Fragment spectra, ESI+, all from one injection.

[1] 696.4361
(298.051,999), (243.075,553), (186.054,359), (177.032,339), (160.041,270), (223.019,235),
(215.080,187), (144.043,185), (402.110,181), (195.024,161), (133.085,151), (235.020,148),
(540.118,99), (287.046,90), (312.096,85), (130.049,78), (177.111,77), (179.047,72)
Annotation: Tentative composition C30H66NO16+. This scan alone may not settle the call. RT = 3.5 min.
Fragment ions: 133.085: C6H13O3+; 177.111: C8H17O4+; 179.047: C13H7O+; 186.054: C11H8NO2+; 235.020: C11H7O6+; 298.051: C12H12NO8+

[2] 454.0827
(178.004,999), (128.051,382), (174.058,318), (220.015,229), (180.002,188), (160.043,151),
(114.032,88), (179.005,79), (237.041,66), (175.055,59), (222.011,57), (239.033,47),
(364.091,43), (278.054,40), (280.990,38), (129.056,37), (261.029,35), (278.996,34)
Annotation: Tentatively Cc1onc(-c2ccccc2Cl)c1C(=O)NC(C(=O)O)C1NC(C(=O)O)C(C)(C)S1 (C19H20ClN3O6S, [M+H]+). RT = 4.1 min.
Fragment ions: 128.051: C6H10NS+; 160.043: C6H10NO2S+; 174.058: C7H12NO2S+; 175.055: C11H11S+
Possible structures for C19H20ClN3O6S [M+H]+ (probability): Cc1onc(-c2ccccc2Cl)c1C(=O)NC(C(=O)O)C1NC(C(=O)O)C(C)(C)S1, p=0.61; other, p=0.39

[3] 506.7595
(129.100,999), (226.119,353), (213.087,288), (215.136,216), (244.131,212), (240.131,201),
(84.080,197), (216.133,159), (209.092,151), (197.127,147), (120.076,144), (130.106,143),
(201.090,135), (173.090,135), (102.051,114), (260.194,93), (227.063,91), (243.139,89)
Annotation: Small ions: 84.080 C5H10N+. No confident formula. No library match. RT = 3.4 min

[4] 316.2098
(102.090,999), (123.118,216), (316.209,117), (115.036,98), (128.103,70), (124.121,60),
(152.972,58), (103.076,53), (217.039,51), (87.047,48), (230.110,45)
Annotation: Small ions: 123.118 C9H15+, 103.076 C5H11O2+. No confident formula. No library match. RT = 2.2 min

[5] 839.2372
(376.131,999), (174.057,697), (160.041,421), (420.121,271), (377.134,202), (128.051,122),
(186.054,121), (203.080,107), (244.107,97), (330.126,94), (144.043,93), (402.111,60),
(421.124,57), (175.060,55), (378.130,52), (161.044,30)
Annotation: Tentatively Cc1onc(-c2ccccc2)c1C(=O)NC(C(=O)O)C1NC(C(=O)O)C(C)(C)S1 (C19H21N3O6S, [2M+H]+). Another ion of the same compound would help confirm this. RT = 3.9 min.
Fragment ions: 128.051: C6H10NS+; 144.043: C9H6NO+; 160.041: C6H10NO2S+; 174.057: C7H12NO2S+; 203.080: C11H11N2O2+

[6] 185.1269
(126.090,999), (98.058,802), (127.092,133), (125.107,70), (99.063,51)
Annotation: Likely N-[3-(2-oxopyrrolidin-1-yl)propyl]acetamide, CC(=O)NCCCN1CCCC1=O (C9H16N2O2, [M+H]+). RT = 0.7 min.
Fragment ions: 98.058: C5H8NO+ (C4H9NO lost); 125.107: C7H13N2+ (C2H4O2 lost); 126.090: C7H12NO+ (piece *CCCN1CCCC1=O)
Possible structures for C9H16N2O2 [M+H]+ (probability): N-[3-(2-oxopyrrolidin-1-yl)propyl]acetamide, CC(=O)NCCCN1CCCC1=O, p=0.77; other, p=0.23

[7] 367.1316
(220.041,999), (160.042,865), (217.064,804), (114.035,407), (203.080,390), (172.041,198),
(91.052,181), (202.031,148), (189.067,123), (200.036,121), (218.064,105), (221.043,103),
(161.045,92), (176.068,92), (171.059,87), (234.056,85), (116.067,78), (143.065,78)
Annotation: C17H23N2O5S+; most likely C17H22N2O5S as [M+H]+. No structure assigned. RT = 4.1 min.
Fragment ions: 91.052: C7H7+; 114.035: C5H8NS+; 160.042: C6H10NO2S+; 171.059: C7H11N2OS+; 172.041: C7H10NO2S+; 176.068: C10H10NO2+; 200.036: C8H10NO3S+; 202.031: C11H8NOS+; 203.080: C11H11N2O2+; 220.041: C11H10NO2S+; 234.056: C12H12NO2S+
Possible structures for C17H22N2O5S [M+H]+ (probability): COC(=O)C(NC(=O)Cc1ccccc1)C1NC(C(=O)O)C(C)(C)S1, p=0.47; other, p=0.53

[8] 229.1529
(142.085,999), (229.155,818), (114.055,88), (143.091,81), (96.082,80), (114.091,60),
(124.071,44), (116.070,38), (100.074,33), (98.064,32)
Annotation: Tentatively Tmap, CC(C(=O)N1CCCC1C(=O)[O-])[N+](C)(C)C (C11H21N2O3, [M]+). RT = 0.3 min.
Fragment ions: 114.055: C5H8NO2+; 114.091: C6H12NO+; 142.085: C7H12NO2+ (C4H9NO lost); 229.155: C11H21N2O3+ (precursor)
Possible structures (probability): Tmap, CC(C(=O)N1CCCC1C(=O)[O-])[N+](C)(C)C as [M]+, p=0.69; C[N+](C)(C)CCC(=O)N1CCCC1C(=O)O as [M]+ (in silico), p=0.03; other, p=0.28

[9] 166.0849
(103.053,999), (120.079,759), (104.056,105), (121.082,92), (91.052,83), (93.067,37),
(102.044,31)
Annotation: Tentatively Phenylalanine, NC(Cc1ccccc1)C(=O)O (C9H11NO2, [M+H]+). RT = 0.5 min.
Fragment ions: 91.052: C7H7+ (C2H5NO2 lost); 103.053: C8H7+ (CH5NO2 lost); 120.079: C8H10N+ (CH2O2 lost)
Possible structures for C9H11NO2 [M+H]+ (probability): Phenylalanine, NC(Cc1ccccc1)C(=O)O, p=0.68; other, p=0.32

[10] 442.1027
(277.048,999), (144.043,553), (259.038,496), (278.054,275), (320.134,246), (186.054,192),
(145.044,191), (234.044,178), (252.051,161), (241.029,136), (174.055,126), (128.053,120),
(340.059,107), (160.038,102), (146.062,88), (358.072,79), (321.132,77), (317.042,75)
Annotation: Tentatively Cc1onc(-c2ccccc2)c1C(=O)NC(C(=O)O)C1NC(C(=O)O)C(C)(C)S1 (C19H21N3O6S, [M+Na]+). Another ion of the same compound would help confirm this. RT = 3.9 min.
Fragment ions: 128.053: C6H10NS+; 146.062: C6H12NOS+; 320.134: C17H19N3NaO2+; 321.132: C17H21O6+

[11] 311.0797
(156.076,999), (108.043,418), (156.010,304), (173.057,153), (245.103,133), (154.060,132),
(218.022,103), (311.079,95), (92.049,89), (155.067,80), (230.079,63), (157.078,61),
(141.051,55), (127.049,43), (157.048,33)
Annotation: Likely Sulfadimethoxine, COc1cc(NS(=O)(=O)c2ccc(N)cc2)nc(OC)n1 (C12H14N4O4S, [M+H]+). RT = 3.8 min.
Fragment ions: 92.049: C6H6N+ (piece *c1ccc(N)cc1); 108.043: C6H6NO+; 127.049: C5H7N2O2+; 154.060: C6H8N3O2+ (piece *Nc1cc(OC)nc(OC)n1); 156.010: C6H6NO2S+ (piece *S(=O)(=O)c1ccc(N)cc1); 156.076: C6H10N3O2+ (piece *Nc1cc(OC)nc(OC)n1); 218.022: C6H8N3O4S+ (piece *S(=O)(=O)Nc1cc(OC)nc(OC)n1); 245.103: C12H13N4O2+ (H2O2S lost); 311.079: C12H15N4O4S+ (precursor)
Possible structures for C12H14N4O4S [M+H]+ (probability): Sulfadimethoxine, COc1cc(NS(=O)(=O)c2ccc(N)cc2)nc(OC)n1, p=0.78; sulphamoprine, COc1cc(OC)nc(NS(=O)(=O)c2ccc(N)cc2)n1, p=0.09; Sulfadoxine, COc1ncnc(NS(=O)(=O)c2ccc(N)cc2)c1OC, p=0.05; other, p=0.08

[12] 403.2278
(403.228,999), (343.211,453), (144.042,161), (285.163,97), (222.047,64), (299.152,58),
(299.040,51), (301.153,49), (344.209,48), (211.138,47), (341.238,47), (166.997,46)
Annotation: C18H36NaO8+; most likely C18H36O8 as [M+Na]+. No structure assigned. This scan alone may not settle the call. RT = 4.2 min.
Fragment ions: 285.163: C13H26NaO5+; 343.211: C18H31O6+ (H5NaO2 lost); 403.228: C18H36NaO8+ (precursor)

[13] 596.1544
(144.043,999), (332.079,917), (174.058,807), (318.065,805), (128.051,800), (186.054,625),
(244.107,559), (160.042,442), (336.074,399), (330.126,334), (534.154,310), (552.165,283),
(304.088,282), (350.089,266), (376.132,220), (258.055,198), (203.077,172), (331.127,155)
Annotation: C25H30N3O12S+; most likely C25H29N3O12S as [M+H]+. No structure assigned. RT = 3.6 min.
Fragment ions: 128.051: C6H10NS+; 144.043: C9H6NO+; 160.042: C6H10NO2S+; 174.058: C7H12NO2S+; 552.165: C24H30N3O10S+ (CO2 lost)
Possible structures for C25H29N3O12S [M+H]+ (probability): Cc1onc(-c2ccccc2)c1C(=O)NC(C(=O)O)C1NC(C(=O)OC2OC(C(=O)O)C(O)C(O)C2O)C(C)(C)S1 (in silico), p=0.17; other, p=0.83

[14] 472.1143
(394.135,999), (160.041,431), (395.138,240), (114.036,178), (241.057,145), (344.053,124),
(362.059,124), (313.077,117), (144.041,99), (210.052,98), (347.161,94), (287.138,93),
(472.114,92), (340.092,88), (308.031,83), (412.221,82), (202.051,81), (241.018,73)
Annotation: C20H23N3NaO7S+; most likely C20H23N3O7S as [M+Na]+. No structure assigned. Another ion of the same compound would help confirm this. RT = 4.4 min.
Fragment ions: 114.036: C5H8NS+; 144.041: C7H7NNaO+; 241.018: C10H6N2NaO4+; 347.161: C18H23N2O5+; 394.135: C19H21N3NaO5+ (CH2O2S lost); 472.114: C20H23N3NaO7S+ (precursor)

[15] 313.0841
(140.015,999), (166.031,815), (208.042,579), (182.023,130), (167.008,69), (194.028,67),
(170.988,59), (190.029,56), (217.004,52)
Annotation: Likely Acetaminophen mercapturate, CC(=O)Nc1ccc(O)c(SCC(NC(C)=O)C(=O)O)c1 (C13H16N2O5S, [M+H]+). RT = 1.5 min.
Fragment ions: 140.015: C6H6NOS+; 166.031: C8H8NOS+; 190.029: C10H8NOS+; 208.042: C10H10NO2S+
Possible structures for C13H16N2O5S [M+H]+ (probability): Acetaminophen mercapturate, CC(=O)Nc1ccc(O)c(SCC(NC(C)=O)C(=O)O)c1, p=0.78; other, p=0.22

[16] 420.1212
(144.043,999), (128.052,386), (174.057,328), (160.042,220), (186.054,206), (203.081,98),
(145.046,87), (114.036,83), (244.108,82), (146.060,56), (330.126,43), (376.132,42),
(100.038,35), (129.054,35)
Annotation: Likely Cc1onc(-c2ccccc2)c1C(=O)NC(C(=O)O)C1NC(C(=O)O)C(C)(C)S1 (C19H21N3O6S, [M+H]+). RT = 3.8 min.
Fragment ions: 114.036: C5H8NS+; 128.052: C6H10NS+; 144.043: C9H6NO+; 160.042: C6H10NO2S+ (piece *C1NC(C(=O)O)C(C)(C)S1); 174.057: C7H12NO2S+; 330.126: C17H20N3O2S+ (C2H2O4 lost); 376.132: C18H22N3O4S+ (CO2 lost)
Possible structures for C19H21N3O6S [M+H]+ (probability): Cc1onc(-c2ccccc2)c1C(=O)NC(C(=O)O)C1NC(C(=O)O)C(C)(C)S1, p=0.86; other, p=0.14

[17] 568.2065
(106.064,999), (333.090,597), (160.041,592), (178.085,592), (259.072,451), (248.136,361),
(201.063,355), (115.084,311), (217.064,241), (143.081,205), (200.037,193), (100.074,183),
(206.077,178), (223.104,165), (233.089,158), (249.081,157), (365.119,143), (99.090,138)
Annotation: Tentative composition C24H34N5O9S+. RT = 3.4 min.
Fragment ions: 99.090: C5H11N2+; 100.074: C5H10NO+; 106.064: C7H8N+; 143.081: C6H11N2O2+; 160.041: C6H10NO2S+; 178.085: C10H12NO2+

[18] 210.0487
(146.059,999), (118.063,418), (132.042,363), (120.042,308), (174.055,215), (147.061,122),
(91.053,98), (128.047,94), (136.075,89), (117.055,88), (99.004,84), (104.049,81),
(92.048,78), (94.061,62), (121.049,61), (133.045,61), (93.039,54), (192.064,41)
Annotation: Tentative composition C6H9N3NaO4+. Another ion of the same compound would help confirm this. Much of the strong signal is not assigned to this ion. RT = 0.5 min

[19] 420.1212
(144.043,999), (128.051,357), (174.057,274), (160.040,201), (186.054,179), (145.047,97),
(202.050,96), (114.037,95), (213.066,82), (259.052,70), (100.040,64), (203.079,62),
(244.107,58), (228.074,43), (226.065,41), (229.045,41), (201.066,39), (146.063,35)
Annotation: Likely Cc1onc(-c2ccccc2)c1C(=O)NC(C(=O)O)C1NC(C(=O)O)C(C)(C)S1 (C19H21N3O6S, [M+H]+). Likely class: Carboxylic acids and derivatives. RT = 4.4 min.
Fragment ions: 100.040: C4H6NO2+; 114.037: C5H8NS+; 128.051: C6H10NS+; 144.043: C9H6NO+; 160.040: C6H10NO2S+ (piece *C1NC(C(=O)O)C(C)(C)S1); 174.057: C7H12NO2S+; 203.079: C11H11N2O2+ (piece *NC(=O)c1c(-c2ccccc2)noc1C); 228.074: C12H10N3O2+; 259.052: C13H11N2O2S+
Possible structures for C19H21N3O6S [M+H]+ (probability): Cc1onc(-c2ccccc2)c1C(=O)NC(C(=O)O)C1NC(C(=O)O)C(C)(C)S1, p=0.84; other, p=0.16

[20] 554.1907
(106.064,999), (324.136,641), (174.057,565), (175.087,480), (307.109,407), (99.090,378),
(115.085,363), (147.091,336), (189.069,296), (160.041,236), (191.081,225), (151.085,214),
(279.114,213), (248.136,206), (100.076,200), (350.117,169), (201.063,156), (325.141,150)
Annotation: Small ions: 115.085 C5H11N2O+, 99.090 C5H11N2+. No confident formula. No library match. RT = 2.9 min

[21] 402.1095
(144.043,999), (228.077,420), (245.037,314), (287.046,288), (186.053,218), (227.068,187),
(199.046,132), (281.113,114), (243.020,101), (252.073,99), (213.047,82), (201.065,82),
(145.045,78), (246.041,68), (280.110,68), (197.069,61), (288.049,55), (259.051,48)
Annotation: Likely oxacillin, Cc1onc(-c2ccccc2)c1C(=O)NC1C(=O)N2C1SC(C)(C)C2C(=O)O or a close isomer (C19H19N3O5S, [M+H]+). Likely class: Carboxylic acids and derivatives. RT = 3.9 min.
Fragment ions: 144.043: C9H6NO+; 197.069: C12H9N2O+; 243.020: C12H7N2O2S+; 252.073: C14H10N3O2+; 259.051: C13H11N2O2S+
Possible structures for C19H19N3O5S [M+H]+ (probability): oxacillin, Cc1onc(-c2ccccc2)c1C(=O)NC1C(=O)N2C1SC(C)(C)C2C(=O)O, p=0.31; Cc1onc(-c2ccccc2)c1C1=NC(C(=O)O)C2SC(C)(C)C(C(=O)O)N12, p=0.28; other, p=0.41

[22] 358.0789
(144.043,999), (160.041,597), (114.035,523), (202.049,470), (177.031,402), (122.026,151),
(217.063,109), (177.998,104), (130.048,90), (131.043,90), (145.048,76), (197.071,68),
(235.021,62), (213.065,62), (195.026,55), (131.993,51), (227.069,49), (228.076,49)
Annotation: No confident formula. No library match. RT = 3.3 min

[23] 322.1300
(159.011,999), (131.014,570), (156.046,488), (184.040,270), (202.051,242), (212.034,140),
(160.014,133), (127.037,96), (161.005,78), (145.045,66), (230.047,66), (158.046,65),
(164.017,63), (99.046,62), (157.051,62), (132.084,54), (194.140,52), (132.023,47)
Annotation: Tentative composition C13H24NO6S+. RT = 3.0 min.
Fragment ions: 127.037: C6H7O3+; 131.014: C5H7O2S+; 132.084: C6H14NS+; 156.046: C7H10NOS+; 159.011: C6H7O3S+; 202.051: C8H12NO3S+

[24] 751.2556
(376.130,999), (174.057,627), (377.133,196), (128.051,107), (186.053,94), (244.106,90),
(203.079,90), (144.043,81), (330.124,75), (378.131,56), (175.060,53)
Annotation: Tentatively Cc1onc(-c2ccccc2)c1C(=O)NCC1NC(C(=O)O)C(C)(C)S1 (C18H21N3O4S, [2M+H]+). Another ion of the same compound would help confirm this. RT = 4.0 min.
Fragment ions: 128.051: C6H10NS+; 144.043: C9H6NO+; 174.057: C7H12NO2S+; 203.079: C11H11N2O2+

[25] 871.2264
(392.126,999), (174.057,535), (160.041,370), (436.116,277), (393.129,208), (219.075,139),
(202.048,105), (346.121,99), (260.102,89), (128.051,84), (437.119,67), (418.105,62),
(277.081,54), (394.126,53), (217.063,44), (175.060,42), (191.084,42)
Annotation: C38H43N6O14S2+; most likely C19H21N3O7S as [2M+H]+. No structure assigned. Another ion of the same compound would help confirm this. RT = 3.5 min.
Fragment ions: 128.051: C6H10NS+; 160.041: C6H10NO2S+; 174.057: C7H12NO2S+; 219.075: C11H11N2O3+

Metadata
Sample origin: Homo sapiens
Mass spectrometer: maXis
Material: plasma
Project: S aureus infection biomarkers
